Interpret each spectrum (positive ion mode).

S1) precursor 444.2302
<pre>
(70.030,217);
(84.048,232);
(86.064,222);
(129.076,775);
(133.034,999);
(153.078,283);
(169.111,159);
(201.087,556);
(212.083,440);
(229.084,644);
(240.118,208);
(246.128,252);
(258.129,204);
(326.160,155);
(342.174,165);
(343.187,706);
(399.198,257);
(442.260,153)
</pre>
No annotation. RT = 2.6 min

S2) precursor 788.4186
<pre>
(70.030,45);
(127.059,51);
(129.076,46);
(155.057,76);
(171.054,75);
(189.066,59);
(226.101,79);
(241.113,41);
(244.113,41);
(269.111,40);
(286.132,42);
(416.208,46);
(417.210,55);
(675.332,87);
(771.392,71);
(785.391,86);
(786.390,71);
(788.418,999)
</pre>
Mass differences fit NH3 to 771.392. RT = 2.6 min

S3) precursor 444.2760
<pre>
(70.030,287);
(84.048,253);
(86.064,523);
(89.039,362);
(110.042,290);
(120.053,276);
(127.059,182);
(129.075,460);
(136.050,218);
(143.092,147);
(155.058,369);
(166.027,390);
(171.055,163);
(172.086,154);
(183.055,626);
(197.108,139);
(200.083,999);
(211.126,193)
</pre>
By mass alone: 143.092 C5H11N4O+, 89.039 C7H5+. RT = 2.7 min

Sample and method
Organism: Staphylococcus sp.
MS platform: impact HD
This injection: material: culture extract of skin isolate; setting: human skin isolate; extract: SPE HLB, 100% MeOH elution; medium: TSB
Data set: Human Skin Microbiome Isolates
